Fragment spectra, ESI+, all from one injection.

Spectrum(title="S1", selected_ion_mz=394.1982, ions={86.0924: 0.229, 100.0357: 0.047, 120.0775: (0.276, "C3H10N3O2+"), 141.0999: 0.221, 156.0991: 0.076, 159.0895: 0.050, 166.0865: (0.108, "C9H12NO2+"), 183.1111: 0.130, 184.0950: 0.066, 201.1221: (1.000, "C9H17N2O3+"), 202.1281: 0.088, 229.1202: 0.064})
Ion C19H28N3O6+, likely [M+H]+ of C19H27N3O6; structure open. A better scan would help confirm this. It comes off at 241 s.
Candidates for C19H27N3O6 [M+H]+, with the chance of each: Asp-Leu-Phe, CC(C)CC(NC(=O)C(N)CC(=O)O)C(=O)NC(Cc1ccccc1)C(=O)O 0.14; Leu-Asp-Phe, CC(C)CC(N)C(=O)NC(CC(=O)O)C(=O)NC(Cc1ccccc1)C(=O)O 0.06; Asp-Ile-Phe, CCC(C)C(NC(=O)C(N)CC(=O)O)C(=O)NC(Cc1ccccc1)C(=O)O 0.04; Glu-Phe-Val, CC(C)C(NC(=O)C(Cc1ccccc1)NC(=O)C(N)CCC(=O)O)C(=O)O 0.03; Glu-Val-Phe, CC(C)C(NC(=O)C(N)CCC(=O)O)C(=O)NC(Cc1ccccc1)C(=O)O 0.03; none of these 0.70

Spectrum(title="S2", selected_ion_mz=506.2989, ions={72.0748: 0.303, 86.0911: 0.920, 101.0669: 0.180, 110.0668: 0.136, 120.0773: (0.649, "C3H10N3O2+"), 166.0837: 1.000, 171.1116: 0.346, 185.1639: (0.893, "C10H21N2O+"), 186.1665: 0.134, 213.1572: 0.531, 237.1228: (0.272, "C12H17N2O3+"), 242.1482: (0.192, "C11H20N3O3+"), 270.1798: (0.655, "C13H24N3O3+"), 271.1795: (0.171, "C17H23N2O+")})
Ion C25H40N5O6+, likely [M+H]+ of C25H39N5O6; structure open. Class: Polypeptides. It comes off at 242 s.

Spectrum(title="S3", selected_ion_mz=624.2886, ions={86.0931: 0.273, 136.0721: (0.152, "C3H10N3O3+"), 166.0829: (0.130, "C4H12N3O4+"), 173.1256: 0.184, 201.1251: (0.155, "C12H15N3+•"), 231.0987: (0.370, "C9H15N2O5+"), 241.0809: (0.300, "C10H13N2O5+"), 259.0931: (0.240, "C10H15N2O6+"), 310.1046: 0.204, 328.1130: 0.360, 346.1259: 0.186, 477.9865: 0.113, 540.0024: 0.144, 622.0294: 1.000})
Ion C28H42N5O11+, likely [M+H]+ of C28H41N5O11; structure open. It comes off at 243 s.

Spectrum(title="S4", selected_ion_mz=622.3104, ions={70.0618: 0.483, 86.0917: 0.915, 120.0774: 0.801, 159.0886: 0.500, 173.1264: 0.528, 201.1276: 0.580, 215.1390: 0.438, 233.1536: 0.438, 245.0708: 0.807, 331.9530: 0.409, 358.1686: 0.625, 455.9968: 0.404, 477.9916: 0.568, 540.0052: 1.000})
Composition C29H44N5O10+; not identified further. A better scan would help confirm this. It comes off at 259 s.

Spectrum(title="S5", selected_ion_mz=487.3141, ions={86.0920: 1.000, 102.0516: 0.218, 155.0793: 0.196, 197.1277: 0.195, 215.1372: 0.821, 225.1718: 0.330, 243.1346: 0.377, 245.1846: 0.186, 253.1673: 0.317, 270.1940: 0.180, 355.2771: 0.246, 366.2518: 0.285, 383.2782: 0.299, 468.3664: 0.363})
Ion C23H43N4O7+, likely [M+H]+ of C23H42N4O7; structure open. It comes off at 263 s.

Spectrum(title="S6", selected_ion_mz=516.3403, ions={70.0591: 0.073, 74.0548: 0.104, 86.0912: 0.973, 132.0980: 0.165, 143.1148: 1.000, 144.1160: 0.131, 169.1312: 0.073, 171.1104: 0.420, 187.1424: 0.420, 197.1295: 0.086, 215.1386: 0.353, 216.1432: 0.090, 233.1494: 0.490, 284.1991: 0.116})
Composition C24H46N5O7+; not identified further. A better scan would help confirm this. It comes off at 269 s.

Spectrum(title="S7", selected_ion_mz=544.2428, ions={86.0913: 0.115, 110.0654: 0.108, 120.0783: 0.110, 130.0621: 0.089, 136.0726: 0.099, 144.0732: 0.063, 159.0893: 1.000, 160.0885: 0.077, 187.0868: (0.135, "C11H11N2O+"), 201.1197: 0.064, 284.1017: (0.086, "C15H14N3O3+"), 301.1524: 0.083, 385.1567: (0.093, "C24H21N2O3+"), 395.1339: (0.069, "C20H19N4O5+")})
Tentative composition C26H34N5O8+. It comes off at 272 s.

Spectrum(title="S8", selected_ion_mz=615.4078, ions={84.0764: 0.170, 86.0917: 0.733, 129.0986: 1.000, 130.1030: 0.099, 225.1215: 0.574, 226.1259: 0.145, 242.1856: (0.208, "C12H24N3O2+"), 243.1328: (0.638, "C11H19N2O4+"), 243.1811: (0.089, "C11H23N4O2+"), 244.1382: 0.134, 260.1970: (0.640, "C12H26N3O3+"), 356.2196: 0.233, 373.2850: (0.134, "C23H37N2O2+"), 615.4124: (0.251, "C29H55N6O8+ (precursor)")})
Ion C29H55N6O8+, likely [M+H]+ of C29H54N6O8; structure open. It comes off at 275 s.

Spectrum(title="S9", selected_ion_mz=732.4288, ions={70.0602: 0.133, 120.0757: 0.521, 143.1149: 0.129, 171.1126: (0.231, "C8H15N2O2+"), 185.0901: (0.426, "C6H11N5O2+•"), 201.1207: 0.141, 231.1693: (0.248, "C11H23N2O3+"), 280.1651: (0.299, "C14H22N3O3+"), 298.1769: 0.213, 314.1530: (0.180, "C22H20NO+"), 332.1614: 0.177, 415.2546: (1.000, "C19H35N4O6+"), 416.2574: 0.228, 562.3220: 0.191})
Ion C36H58N7O9+, likely [M+H]+ of C36H57N7O9; structure open. It comes off at 279 s.

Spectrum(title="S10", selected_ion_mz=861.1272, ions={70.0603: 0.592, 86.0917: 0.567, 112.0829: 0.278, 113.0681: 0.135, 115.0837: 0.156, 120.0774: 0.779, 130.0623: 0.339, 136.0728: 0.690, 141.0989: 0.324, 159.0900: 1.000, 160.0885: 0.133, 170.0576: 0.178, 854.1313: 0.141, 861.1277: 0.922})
No annotation. It comes off at 280 s.

Spectrum(title="S11", selected_ion_mz=825.5090, ions={86.0923: 0.161, 155.0810: (0.127, "C7H11N2O2+"), 199.1783: 0.258, 227.1755: (0.348, "C12H23N2O2+"), 256.1282: (0.150, "C11H18N3O4+"), 284.1246: 0.803, 285.1230: (0.149, "C16H17N2O3+"), 369.2128: 0.165, 397.2093: 0.661, 398.2101: 0.199, 468.2439: 0.130, 486.2567: 1.000, 487.2606: 0.283, 599.3423: 0.248})
Tentative composition C39H69N8O11+. It comes off at 281 s.

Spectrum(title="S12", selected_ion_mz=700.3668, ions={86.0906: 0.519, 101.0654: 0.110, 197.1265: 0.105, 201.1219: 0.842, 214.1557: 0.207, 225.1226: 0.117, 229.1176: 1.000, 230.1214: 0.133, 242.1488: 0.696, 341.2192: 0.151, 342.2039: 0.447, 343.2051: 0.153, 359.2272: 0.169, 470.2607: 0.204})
Unknown. It comes off at 294 s.

Spectrum(title="S13", selected_ion_mz=569.3666, ions={70.0613: 0.134, 86.0913: 0.376, 129.0988: 0.571, 131.1146: 0.125, 201.1218: 1.000, 214.1535: 0.145, 228.1696: (0.226, "C11H22N3O2+"), 229.1169: 0.417, 229.1531: 0.808, 230.1548: 0.152, 242.1487: (0.455, "C11H20N3O3+"), 355.2315: 0.142, 440.3237: (0.183, "C22H42N5O4+"), 470.2612: (0.165, "C21H36N5O7+ (C6H13N lost)")})
Ion C27H49N6O7+, likely [M+H]+ of C27H48N6O7; structure open. It comes off at 316 s.

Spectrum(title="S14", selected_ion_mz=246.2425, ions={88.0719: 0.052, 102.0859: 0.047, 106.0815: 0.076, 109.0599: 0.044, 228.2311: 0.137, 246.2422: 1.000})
Composition C14H32NO2+; not identified further. A better scan would help confirm this. It comes off at 324 s.

Spectrum(title="S15", selected_ion_mz=286.1443, ions={95.0807: 0.056, 97.0597: 0.073, 112.0698: 0.056, 123.0802: (0.062, "C8H11O+"), 135.0413: 0.186, 143.0449: 0.103, 159.0420: 0.052, 171.0418: 0.091, 201.0537: (1.000, "C12H9O3+ (C5H11N lost)"), 202.0565: 0.098, 286.1421: (0.238, "C17H20NO3+ (precursor)")})
Tentative composition C17H20NO3+. This spectrum alone may not be enough to confirm it. It comes off at 392 s.

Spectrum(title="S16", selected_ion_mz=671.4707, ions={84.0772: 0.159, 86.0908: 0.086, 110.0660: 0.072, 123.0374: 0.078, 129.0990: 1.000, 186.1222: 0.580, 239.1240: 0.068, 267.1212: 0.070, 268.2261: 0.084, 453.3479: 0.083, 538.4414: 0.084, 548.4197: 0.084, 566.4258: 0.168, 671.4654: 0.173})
Ion C33H63N6O8+, likely [M+H]+ of C33H62N6O8; structure open. It comes off at 407 s.

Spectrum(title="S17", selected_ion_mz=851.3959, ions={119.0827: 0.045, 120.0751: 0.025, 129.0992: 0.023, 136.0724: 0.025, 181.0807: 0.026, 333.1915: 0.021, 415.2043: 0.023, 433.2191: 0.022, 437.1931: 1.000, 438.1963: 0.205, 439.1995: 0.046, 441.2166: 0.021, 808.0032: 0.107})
Tentative composition C48H60NaO12+. It comes off at 412 s.

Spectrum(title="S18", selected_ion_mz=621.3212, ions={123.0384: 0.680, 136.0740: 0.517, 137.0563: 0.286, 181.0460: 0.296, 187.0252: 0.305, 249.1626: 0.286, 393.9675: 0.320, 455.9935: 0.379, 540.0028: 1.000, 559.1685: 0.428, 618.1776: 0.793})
Tentative composition C29H45N6O9+. A better scan would help confirm this. Some main peaks are unassigned, so the spectrum may be mixed. It comes off at 420 s.

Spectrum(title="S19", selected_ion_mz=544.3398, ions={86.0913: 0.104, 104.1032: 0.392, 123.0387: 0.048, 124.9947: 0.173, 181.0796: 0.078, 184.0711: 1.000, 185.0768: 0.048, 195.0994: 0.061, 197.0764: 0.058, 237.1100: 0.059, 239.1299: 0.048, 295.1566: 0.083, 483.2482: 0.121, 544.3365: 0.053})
Composition C28H51NO7P+; not identified further. A better scan would help confirm this. It comes off at 452 s.

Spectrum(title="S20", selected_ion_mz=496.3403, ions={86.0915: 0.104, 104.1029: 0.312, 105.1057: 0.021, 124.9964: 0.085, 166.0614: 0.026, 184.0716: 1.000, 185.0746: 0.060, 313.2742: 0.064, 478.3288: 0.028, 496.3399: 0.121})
Tentative composition C24H51NO7P+. A better scan would help confirm this. It comes off at 465 s.

Spectrum(title="S21", selected_ion_mz=518.3211, ions={86.0929: 0.058, 104.1024: 0.351, 146.9811: (0.309, "C2H5NaO4P+"), 184.0728: 0.071, 223.0914: 0.058, 267.1237: 0.051, 313.2716: (0.159, "C19H37O3+"), 314.2728: 0.055, 459.2482: (1.000, "C21H41NaO7P+ (C3H9N lost)"), 460.2541: 0.213, 461.2524: 0.069, 518.3185: (0.074, "C24H50NNaO7P+ (precursor)")})
Tentatively the lipid LPC 16:0 (C24H50NO7P, [M+Na]+). It comes off at 465 s.

Spectrum(title="S22", selected_ion_mz=438.2992, ions={84.0752: 0.024, 98.9795: 0.037, 155.0089: 0.051, 266.2845: (1.000, "C18H36N+"), 267.2885: 0.237, 284.2946: (0.189, "C18H38NO+"), 285.2947: 0.039, 364.2609: (0.066, "C18H39NO4P+ (C3H6O2 lost)"), 420.2866: 0.038, 438.3006: (0.077, "C21H45NO6P+ (precursor)")})
Tentative composition C21H45NO6P+. This ion alone may not settle the call. It comes off at 474 s.

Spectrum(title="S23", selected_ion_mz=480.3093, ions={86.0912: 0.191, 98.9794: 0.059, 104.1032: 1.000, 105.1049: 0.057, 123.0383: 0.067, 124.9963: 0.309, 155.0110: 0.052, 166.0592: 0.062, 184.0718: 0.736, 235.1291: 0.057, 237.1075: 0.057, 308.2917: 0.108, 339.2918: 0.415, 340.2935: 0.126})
Composition C23H47NO7P+; not identified further. A better scan would help confirm this. It comes off at 476 s.

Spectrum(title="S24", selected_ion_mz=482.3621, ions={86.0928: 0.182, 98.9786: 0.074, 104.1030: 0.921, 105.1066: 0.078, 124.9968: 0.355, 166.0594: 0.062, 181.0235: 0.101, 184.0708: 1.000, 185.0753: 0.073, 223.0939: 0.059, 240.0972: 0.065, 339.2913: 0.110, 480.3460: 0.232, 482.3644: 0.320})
Composition C24H53NO6P+; not identified further. A better scan would help confirm this. Some main peaks are unassigned, so the spectrum may be mixed. It comes off at 477 s.

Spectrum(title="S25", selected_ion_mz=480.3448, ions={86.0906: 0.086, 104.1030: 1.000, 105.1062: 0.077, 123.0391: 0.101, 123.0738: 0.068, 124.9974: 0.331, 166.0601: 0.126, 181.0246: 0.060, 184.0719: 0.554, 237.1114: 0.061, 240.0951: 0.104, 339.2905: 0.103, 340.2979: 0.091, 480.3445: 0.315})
Composition C24H51NO6P+; not identified further. A better scan would help confirm this. Some main peaks are unassigned, so the spectrum may be mixed. It comes off at 479 s.

Spectrum(title="S26", selected_ion_mz=601.3350, ions={85.0951: 0.032, 98.9798: 0.075, 109.0943: 0.032, 123.1124: 0.054, 137.0544: 0.029, 155.0093: (0.122, "C3H8O5P+"), 163.0681: 0.030, 181.0818: 0.030, 261.0377: 0.035, 267.2701: 0.040, 335.0737: 0.033, 341.3058: (1.000, "C21H41O3+"), 342.3098: 0.187, 343.3127: 0.036})
Tentatively the lipid LPI 18:0 (C27H53O12P, [M+H]+). This ion alone may not settle the call. It comes off at 503 s.

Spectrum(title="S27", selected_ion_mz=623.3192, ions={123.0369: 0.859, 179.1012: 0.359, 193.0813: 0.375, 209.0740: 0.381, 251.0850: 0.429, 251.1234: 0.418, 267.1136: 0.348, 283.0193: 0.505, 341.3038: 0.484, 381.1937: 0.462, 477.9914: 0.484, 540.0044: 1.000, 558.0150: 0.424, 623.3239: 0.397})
Tentative composition C27H53NaO12P+. A better scan would help confirm this. It comes off at 504 s.

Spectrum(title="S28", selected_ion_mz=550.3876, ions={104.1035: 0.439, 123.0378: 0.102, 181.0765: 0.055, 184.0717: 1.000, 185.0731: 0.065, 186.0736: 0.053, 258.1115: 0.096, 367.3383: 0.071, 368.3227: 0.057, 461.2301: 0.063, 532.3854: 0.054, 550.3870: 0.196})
Composition C28H57NO7P+; not identified further. A better scan would help confirm this. It comes off at 520 s.

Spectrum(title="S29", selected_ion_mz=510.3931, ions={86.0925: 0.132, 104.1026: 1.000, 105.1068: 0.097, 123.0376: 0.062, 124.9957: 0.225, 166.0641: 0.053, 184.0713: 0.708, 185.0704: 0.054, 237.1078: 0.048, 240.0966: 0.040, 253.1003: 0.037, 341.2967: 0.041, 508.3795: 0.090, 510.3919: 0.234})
Composition C26H57NO6P+; not identified further. A better scan would help confirm this. It comes off at 522 s.

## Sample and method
Source: Homo sapiens
Instrument: maXis
Sample metadata: material: sputum; method: Bruker maXis Impact II, C18 reversed-phase LC-MS/MS; clinical group: cystic fibrosis; extract: ethyl acetate and methanol
Project: Longitudinal CF Sputum Samples
